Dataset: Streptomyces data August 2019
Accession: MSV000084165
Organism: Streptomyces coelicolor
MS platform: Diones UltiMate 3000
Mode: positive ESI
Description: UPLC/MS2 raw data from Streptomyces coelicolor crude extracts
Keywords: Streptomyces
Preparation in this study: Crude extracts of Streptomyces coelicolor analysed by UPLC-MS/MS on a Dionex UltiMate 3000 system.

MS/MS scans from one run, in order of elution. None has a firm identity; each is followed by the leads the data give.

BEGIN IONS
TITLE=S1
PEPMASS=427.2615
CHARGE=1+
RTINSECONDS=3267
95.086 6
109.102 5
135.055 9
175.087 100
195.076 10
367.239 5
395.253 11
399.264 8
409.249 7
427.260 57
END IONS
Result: Fragments with one fitting formula: 109.102 C8H13+, 95.086 C7H11+.

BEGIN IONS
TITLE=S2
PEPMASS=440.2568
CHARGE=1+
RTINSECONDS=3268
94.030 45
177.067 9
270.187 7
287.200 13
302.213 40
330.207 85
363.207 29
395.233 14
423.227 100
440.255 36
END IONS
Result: Fragments with one fitting formula: 94.030 C5H4NO+.

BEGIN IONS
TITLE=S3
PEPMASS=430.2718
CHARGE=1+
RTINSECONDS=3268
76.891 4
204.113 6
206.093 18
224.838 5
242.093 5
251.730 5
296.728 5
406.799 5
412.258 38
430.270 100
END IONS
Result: Best ion formula, uncertain: C24H36N3O4+. A better scan would help confirm this.

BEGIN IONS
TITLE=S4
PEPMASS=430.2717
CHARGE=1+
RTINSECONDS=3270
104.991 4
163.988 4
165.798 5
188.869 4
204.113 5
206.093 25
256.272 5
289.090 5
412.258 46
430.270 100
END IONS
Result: Best ion formula, uncertain: C24H36N3O4+. A better scan would help confirm this.

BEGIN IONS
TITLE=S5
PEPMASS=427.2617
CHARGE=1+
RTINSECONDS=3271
95.086 5 C7H11+
109.102 6 C8H13+
135.055 10 C7H7N2O+
175.087 100 C10H11N2O+
177.066 5 C9H9N2O2+
195.076 11
395.253 11
399.265 7
409.248 7
427.260 59 precursor
END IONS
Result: Best ion formula, uncertain: C25H35N2O4+. A better scan would help confirm this. Estimated probability 0.57.
Candidates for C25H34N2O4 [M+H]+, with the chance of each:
- CCCCCCCCCCCC1=C(O)C(=O)C=C(Nc2ccc(NC(C)=O)cc2)C1=O 22%
- none of these 78%

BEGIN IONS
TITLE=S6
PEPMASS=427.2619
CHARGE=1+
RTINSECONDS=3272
95.086 6 C7H11+
109.102 5 C8H13+
135.055 10 C7H7N2O+
175.087 100 C10H11N2O+
195.076 13
367.237 5
395.252 11
399.265 9
409.248 7
427.260 60 precursor
END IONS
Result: Best ion formula, uncertain: C25H35N2O4+. A better scan would help confirm this. Estimated probability 0.56.
Candidates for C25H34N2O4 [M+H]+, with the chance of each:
- CCCCCCCCCCCC1=C(O)C(=O)C=C(Nc2ccc(NC(C)=O)cc2)C1=O 22%
- none of these 78%

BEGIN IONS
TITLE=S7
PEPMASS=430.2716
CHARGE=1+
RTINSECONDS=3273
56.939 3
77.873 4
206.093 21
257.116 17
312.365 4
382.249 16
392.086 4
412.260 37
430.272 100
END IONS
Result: Best ion formula, uncertain: C24H36N3O4+. A better scan would help confirm this.

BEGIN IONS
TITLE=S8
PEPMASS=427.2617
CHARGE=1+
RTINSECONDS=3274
95.086 5 C7H11+
109.102 5 C8H13+
135.055 12 C7H7N2O+
175.087 100 C10H11N2O+
195.076 14
367.238 5
395.252 8
399.264 9
409.249 9
427.259 63 precursor
END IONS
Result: Best ion formula, uncertain: C25H35N2O4+. A better scan would help confirm this. Estimated probability 0.71.
Candidates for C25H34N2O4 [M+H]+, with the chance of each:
- CCCCCCCCCCCC1=C(O)C(=O)C=C(Nc2ccc(NC(C)=O)cc2)C1=O 26%
- none of these 74%

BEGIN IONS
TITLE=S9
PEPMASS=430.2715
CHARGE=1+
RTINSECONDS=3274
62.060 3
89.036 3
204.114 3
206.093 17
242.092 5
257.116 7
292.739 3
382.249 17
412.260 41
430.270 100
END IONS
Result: Best ion formula, uncertain: C24H36N3O4+.

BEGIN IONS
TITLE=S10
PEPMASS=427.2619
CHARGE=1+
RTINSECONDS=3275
109.102 5 C8H13+
135.055 11 C7H7N2O+
175.087 100 C10H11N2O+
177.066 5
195.077 12
349.227 5
395.252 8
399.265 8
409.249 9
427.260 59 precursor
END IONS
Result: Best ion formula, uncertain: C25H35N2O4+. A better scan would help confirm this. Estimated probability 0.78.

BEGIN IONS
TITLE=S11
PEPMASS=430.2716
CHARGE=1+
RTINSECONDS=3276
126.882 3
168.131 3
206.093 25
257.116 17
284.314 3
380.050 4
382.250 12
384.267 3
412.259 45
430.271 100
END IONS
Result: Best ion formula, uncertain: C24H36N3O4+. A better scan would help confirm this.

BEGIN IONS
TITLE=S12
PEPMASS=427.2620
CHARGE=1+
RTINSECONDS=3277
109.102 6 C8H13+
135.055 12 C7H7N2O+
175.087 100 C10H11N2O+
177.066 5 C9H9N2O2+
195.077 13 C9H11N2O3+
349.227 5
395.252 8
399.265 8
409.249 9
427.260 63 precursor
END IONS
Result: Best ion formula, uncertain: C25H35N2O4+. A better scan would help confirm this. Estimated probability 0.79.

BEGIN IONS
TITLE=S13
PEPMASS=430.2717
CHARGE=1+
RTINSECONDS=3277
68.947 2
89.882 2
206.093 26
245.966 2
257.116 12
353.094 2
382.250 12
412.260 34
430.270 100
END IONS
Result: Best ion formula, uncertain: C24H36N3O4+.

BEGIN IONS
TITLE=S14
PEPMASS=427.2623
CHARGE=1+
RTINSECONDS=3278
95.086 7 C7H11+
109.102 5 C8H13+
135.055 12 C7H7N2O+
175.087 100 C10H11N2O+
195.077 13 C9H11N2O3+
367.238 6
395.250 7
399.264 8
409.249 9
427.260 62 precursor
END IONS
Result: Best ion formula, uncertain: C25H35N2O4+. A better scan would help confirm this. Estimated probability 0.79.

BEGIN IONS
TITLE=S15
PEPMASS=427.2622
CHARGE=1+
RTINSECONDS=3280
95.086 6 C7H11+
135.056 11 C7H7N2O+
175.087 100 C10H11N2O+
195.076 14
349.228 5
367.238 6
395.251 6
399.265 8
409.249 9
427.260 61 precursor
END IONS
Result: Best ion formula, uncertain: C25H35N2O4+. A better scan would help confirm this. Estimated probability 0.84.

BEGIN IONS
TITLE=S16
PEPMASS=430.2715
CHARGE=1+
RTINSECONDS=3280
206.093 20 C10H12N3O2+
208.227 2
242.090 2
257.115 17
369.218 3
382.248 13
412.261 48 C24H34N3O3+ (H2O lost)
430.270 100 precursor
END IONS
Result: Best ion formula, uncertain: C24H36N3O4+. Estimated probability 0.50.

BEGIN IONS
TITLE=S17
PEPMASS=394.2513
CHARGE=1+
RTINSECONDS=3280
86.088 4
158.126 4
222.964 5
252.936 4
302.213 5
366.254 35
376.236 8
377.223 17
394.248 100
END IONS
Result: No annotation.

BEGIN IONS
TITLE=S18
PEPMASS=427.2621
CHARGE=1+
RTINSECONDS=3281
95.086 6 C7H11+
135.055 10 C7H7N2O+
175.087 100 C10H11N2O+
177.066 5 C9H9N2O2+
195.077 13 C9H11N2O3+
349.227 5
395.248 6
399.264 8
409.249 7
427.260 56 precursor
END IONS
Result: Best ion formula, uncertain: C25H35N2O4+. A better scan would help confirm this. Estimated probability 0.81.

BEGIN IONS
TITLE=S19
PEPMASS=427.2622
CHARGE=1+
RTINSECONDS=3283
95.086 7 C7H11+
109.102 5 C8H13+
135.056 10 C7H7N2O+
175.087 100 C10H11N2O+
195.077 12 C9H11N2O3+
367.238 5
395.246 5
399.263 9
409.249 8
427.260 59 precursor
END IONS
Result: Best ion formula, uncertain: C25H35N2O4+. A better scan would help confirm this. Estimated probability 0.85.
Candidates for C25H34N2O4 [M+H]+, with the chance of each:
- CCCCCCCCCCCC1=C(O)C(=O)C=C(Nc2ccc(NC(C)=O)cc2)C1=O 10%
- none of these 90%

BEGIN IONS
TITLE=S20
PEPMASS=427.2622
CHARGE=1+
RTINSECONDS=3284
83.086 5 C6H11+
95.086 5 C7H11+
109.102 5 C8H13+
135.055 8 C7H7N2O+
175.087 100 C10H11N2O+
195.077 10 C9H11N2O3+
367.238 5
399.264 8
409.249 7
427.260 54 precursor
END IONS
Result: Ion formula C25H35N2O4+; adduct and structure open. A better scan would help confirm this. Estimated probability 0.92.
Candidates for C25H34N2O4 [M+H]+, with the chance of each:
- CCCCCCCCCCCC1=C(O)C(=O)C=C(Nc2ccc(NC(C)=O)cc2)C1=O 10%
- none of these 90%

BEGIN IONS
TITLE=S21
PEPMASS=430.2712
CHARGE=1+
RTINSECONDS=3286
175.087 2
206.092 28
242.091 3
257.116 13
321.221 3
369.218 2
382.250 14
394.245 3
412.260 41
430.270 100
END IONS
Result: Tentative formulas, best first: C20H42NNaO5P+, score 0.25.

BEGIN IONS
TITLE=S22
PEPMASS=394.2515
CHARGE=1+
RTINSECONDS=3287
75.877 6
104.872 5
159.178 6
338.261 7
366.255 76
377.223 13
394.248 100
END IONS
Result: Tentative formulas, best first: C24H32N3O2+, score 0.74. The first would be C24H31N3O2 as [M+H]+. Under C24H32N3O2+: peaks explained: 366.255 C23H32N3O+, 338.261 C22H32N3+.

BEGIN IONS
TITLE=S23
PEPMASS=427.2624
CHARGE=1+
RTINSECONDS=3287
83.086 4 C6H11+
95.086 7 C7H11+
109.102 5 C8H13+
175.087 100 C10H11N2O+
195.077 4
197.190 4
367.237 5
399.264 10
409.248 4
427.260 38 precursor
END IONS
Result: Ion formula C25H35N2O4+; adduct and structure open. A better scan would help confirm this. Estimated probability 0.90.
Candidates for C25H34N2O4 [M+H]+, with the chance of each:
- CCCCCCCCCCCC1=C(O)C(=O)C=C(Nc2ccc(NC(C)=O)cc2)C1=O 10%
- none of these 90%

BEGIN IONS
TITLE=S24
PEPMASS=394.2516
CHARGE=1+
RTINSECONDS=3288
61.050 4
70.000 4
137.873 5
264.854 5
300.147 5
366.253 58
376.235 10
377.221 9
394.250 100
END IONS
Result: Best ion formula, uncertain: C24H32N3O2+. A better scan would help confirm this.

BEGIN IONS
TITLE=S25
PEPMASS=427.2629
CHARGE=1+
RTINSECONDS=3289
83.086 5 C6H11+
95.086 7 C7H11+
109.102 6 C8H13+
175.087 100 C10H11N2O+
179.179 5 C13H23+
203.082 5 C11H11N2O2+
367.238 5
395.232 4
399.264 10
427.260 36 precursor
END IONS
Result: Best ion formula, uncertain: C25H35N2O4+. A better scan would help confirm this. Estimated probability 0.65.

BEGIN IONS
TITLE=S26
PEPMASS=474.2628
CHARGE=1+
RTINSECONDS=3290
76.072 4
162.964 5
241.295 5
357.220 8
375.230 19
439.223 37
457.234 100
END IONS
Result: Best ion formula, uncertain: C25H36N3O6+.

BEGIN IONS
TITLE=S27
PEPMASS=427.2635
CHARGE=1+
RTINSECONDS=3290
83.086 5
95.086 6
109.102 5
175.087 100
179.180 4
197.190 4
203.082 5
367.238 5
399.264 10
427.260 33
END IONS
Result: Fragments with one fitting formula: 109.102 C8H13+, 95.086 C7H11+.

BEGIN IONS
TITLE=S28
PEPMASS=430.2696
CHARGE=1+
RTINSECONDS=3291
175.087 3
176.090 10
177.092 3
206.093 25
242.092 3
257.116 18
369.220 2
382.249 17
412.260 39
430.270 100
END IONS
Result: Tentative formulas, best first: C22H37N3NaO4+, score 0.18. Precursor loses H2O to 412.260.

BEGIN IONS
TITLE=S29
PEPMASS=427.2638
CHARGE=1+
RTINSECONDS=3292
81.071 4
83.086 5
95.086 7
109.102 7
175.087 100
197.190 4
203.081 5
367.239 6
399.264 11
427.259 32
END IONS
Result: Fragments with one fitting formula: 109.102 C8H13+, 95.086 C7H11+.

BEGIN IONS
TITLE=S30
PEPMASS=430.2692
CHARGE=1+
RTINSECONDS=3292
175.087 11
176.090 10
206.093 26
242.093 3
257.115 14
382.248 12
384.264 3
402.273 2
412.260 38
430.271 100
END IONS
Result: Tentative formulas, best first: C22H37N3NaO4+, score 0.14. Precursor loses H2O to 412.260.
